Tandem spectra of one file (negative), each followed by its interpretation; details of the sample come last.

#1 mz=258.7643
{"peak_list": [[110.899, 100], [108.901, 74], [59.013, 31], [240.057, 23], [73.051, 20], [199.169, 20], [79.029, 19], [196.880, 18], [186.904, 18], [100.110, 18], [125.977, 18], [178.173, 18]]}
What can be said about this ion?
Likely inorganic or metal-containing ion. This scan alone may not settle the call. Retention time: 21.4 min. Collision energy 35.

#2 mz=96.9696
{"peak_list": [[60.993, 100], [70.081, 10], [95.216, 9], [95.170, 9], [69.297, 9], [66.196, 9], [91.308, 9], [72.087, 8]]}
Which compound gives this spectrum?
Ion formula probably CH2ClO3-. This scan alone may not settle the call. Retention time: 21.4 min. Collision energy 35.
Ranked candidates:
  Carbonic acid, O=C(O)O as [M+Cl]- 0.20
  chloromethanetriol, OC(O)(O)Cl as [M-H]- 0.08
  none of these 0.72

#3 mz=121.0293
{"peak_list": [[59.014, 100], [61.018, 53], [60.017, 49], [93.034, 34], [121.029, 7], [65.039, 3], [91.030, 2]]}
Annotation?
Likely formula C7H6O2 ([M-H]-, ion C7H5O2-). Retention time: 21.4 min. Collision energy 35.

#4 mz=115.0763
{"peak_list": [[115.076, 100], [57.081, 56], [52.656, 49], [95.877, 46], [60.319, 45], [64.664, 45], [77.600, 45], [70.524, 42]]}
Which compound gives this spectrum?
Ion formula probably C6H11O2-. This scan alone may not settle the call. Some main peaks are unassigned, so the spectrum may be mixed. Retention time: 21.5 min. Collision energy 35.

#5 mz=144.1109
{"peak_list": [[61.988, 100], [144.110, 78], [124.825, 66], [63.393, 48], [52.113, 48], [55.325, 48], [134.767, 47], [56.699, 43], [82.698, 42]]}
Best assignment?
Ion formula probably C8H15O2-. The selected precursor is its M+1 isotope peak. Retention time: 21.5 min. Collision energy 35.

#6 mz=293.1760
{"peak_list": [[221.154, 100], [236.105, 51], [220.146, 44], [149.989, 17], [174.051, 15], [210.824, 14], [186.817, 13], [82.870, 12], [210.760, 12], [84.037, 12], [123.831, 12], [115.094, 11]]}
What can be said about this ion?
Ion formula C17H25O4-; adduct and structure open. This scan alone may not settle the call. Retention time: 21.5 min. Collision energy 35.

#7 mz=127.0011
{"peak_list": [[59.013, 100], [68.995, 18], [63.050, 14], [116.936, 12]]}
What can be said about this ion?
Ion formula probably C3H2F3O2-. This scan alone may not settle the call. Some main peaks are unassigned, so the spectrum may be mixed. Retention time: 21.5 min. Collision energy 35.

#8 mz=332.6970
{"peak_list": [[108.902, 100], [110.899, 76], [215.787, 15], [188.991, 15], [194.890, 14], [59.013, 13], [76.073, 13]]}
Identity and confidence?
Likely inorganic or metal-containing ion. This scan alone may not settle the call. Retention time: 21.5 min. Collision energy 35.

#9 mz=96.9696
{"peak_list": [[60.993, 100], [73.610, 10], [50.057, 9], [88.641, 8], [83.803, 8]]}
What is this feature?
Ion formula probably CH2ClO3-. This scan alone may not settle the call. Retention time: 21.5 min. Collision energy 35.
Ranked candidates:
  Carbonic acid, O=C(O)O as [M+Cl]- 0.20
  chloromethanetriol, OC(O)(O)Cl as [M-H]- 0.05
  none of these 0.75

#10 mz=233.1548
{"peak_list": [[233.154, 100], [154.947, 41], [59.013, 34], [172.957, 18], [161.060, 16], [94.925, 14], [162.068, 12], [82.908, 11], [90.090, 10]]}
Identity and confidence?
Ion formula C15H21O2-; adduct and structure open. This scan alone may not settle the call. Retention time: 21.5 min. Collision energy 35.

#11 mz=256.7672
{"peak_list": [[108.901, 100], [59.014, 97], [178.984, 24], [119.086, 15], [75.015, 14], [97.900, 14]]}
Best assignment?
No confident match or formula. The spectrum may be mixed. Retention time: 21.5 min. Collision energy 35.

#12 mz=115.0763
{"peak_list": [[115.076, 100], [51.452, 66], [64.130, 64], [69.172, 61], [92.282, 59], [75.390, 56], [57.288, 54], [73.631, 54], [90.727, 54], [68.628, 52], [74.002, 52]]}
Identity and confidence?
Ion formula probably C6H11O2-. This scan alone may not settle the call. Some main peaks are unassigned, so the spectrum may be mixed. Retention time: 21.6 min. Collision energy 35.

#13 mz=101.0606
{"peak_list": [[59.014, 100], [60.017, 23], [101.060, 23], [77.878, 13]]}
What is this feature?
Likely formula C5H10O2 ([M-H]-, ion C5H9O2-). This scan alone may not settle the call. Retention time: 21.6 min. Collision energy 35.

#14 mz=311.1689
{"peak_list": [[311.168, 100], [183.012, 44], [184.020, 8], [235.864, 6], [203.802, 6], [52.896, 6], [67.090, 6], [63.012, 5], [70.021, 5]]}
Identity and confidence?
Ion formula probably C17H27O3S-. Retention time: 21.6 min. Collision energy 35.
Ranked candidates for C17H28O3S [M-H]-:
  4-undecan-3-ylbenzenesulfonic acid, CCCCCCCCC(CC)c1ccc(S(=O)(=O)O)cc1 0.16
  C11-LAS, CCCCCCC(CCCC)c1ccc(S(=O)(=O)O)cc1 0.06
  4-undecylbenzenesulfonic acid, CCCCCCCCCCCc1ccc(S(=O)(=O)O)cc1 0.06
  4-undecan-2-ylbenzenesulfonic acid, CCCCCCCCCC(C)c1ccc(S(=O)(=O)O)cc1 0.04
  none of these 0.68

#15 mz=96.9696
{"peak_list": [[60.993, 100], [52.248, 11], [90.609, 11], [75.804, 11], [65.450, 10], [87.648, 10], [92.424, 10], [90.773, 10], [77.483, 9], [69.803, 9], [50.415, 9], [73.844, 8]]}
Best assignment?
Ion formula probably CH2ClO3-. This scan alone may not settle the call. Retention time: 21.6 min. Collision energy 35.
Ranked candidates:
  Carbonic acid, O=C(O)O as [M+Cl]- 0.20
  chloromethanetriol, OC(O)(O)Cl as [M-H]- 0.06
  none of these 0.74

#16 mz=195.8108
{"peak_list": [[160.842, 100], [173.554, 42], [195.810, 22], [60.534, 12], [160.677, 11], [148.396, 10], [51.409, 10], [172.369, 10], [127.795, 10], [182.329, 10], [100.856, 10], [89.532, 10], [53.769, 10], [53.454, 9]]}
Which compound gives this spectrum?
Likely inorganic or metal-containing ion. This scan alone may not settle the call. Retention time: 21.6 min. Collision energy 35.

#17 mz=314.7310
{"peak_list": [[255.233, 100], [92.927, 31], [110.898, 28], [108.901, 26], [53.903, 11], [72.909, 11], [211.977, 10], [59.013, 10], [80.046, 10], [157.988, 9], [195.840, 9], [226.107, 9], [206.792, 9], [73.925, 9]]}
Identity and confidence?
Likely inorganic or metal-containing ion. Retention time: 21.6 min. Collision energy 35.

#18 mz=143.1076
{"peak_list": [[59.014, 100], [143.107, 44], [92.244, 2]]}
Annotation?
Likely formula C8H16O2 ([M-H]-, ion C8H15O2-). This scan alone may not settle the call. Retention time: 21.6 min. Collision energy 35.
Ranked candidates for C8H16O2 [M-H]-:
  Hexyl acetate, CCCCCCOC(C)=O 0.22
  none of these 0.78

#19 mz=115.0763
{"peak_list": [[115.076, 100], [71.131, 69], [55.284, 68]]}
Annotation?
Ion formula probably C6H11O2-. This scan alone may not settle the call. Some main peaks are unassigned, so the spectrum may be mixed. Retention time: 21.7 min. Collision energy 35.

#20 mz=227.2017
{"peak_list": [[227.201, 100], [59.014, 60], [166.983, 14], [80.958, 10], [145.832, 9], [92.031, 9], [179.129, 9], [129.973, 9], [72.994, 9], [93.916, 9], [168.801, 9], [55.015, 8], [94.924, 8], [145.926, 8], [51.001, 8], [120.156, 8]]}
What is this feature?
Likely formula C14H28O2 ([M-H]-, ion C14H27O2-). Retention time: 21.7 min. Collision energy 35.

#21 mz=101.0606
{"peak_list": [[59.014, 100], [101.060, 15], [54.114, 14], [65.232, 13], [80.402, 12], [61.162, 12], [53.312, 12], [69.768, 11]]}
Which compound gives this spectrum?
Likely formula C5H10O2 ([M-H]-, ion C5H9O2-). This scan alone may not settle the call. Retention time: 21.7 min. Collision energy 35.

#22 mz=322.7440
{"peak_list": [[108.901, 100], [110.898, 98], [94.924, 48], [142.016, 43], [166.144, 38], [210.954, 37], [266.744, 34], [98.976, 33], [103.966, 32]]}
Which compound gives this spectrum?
Likely inorganic or metal-containing ion. Retention time: 21.7 min. Collision energy 35.

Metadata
Organism or sample type: Vibrio cholerae
MS platform: Thermo Fusion Orbitrap
Sample metadata: material: bacterial cells; method: hilic neg; strain: N16961 background; sample source: Bacterial origin; factor: mutanat
Study: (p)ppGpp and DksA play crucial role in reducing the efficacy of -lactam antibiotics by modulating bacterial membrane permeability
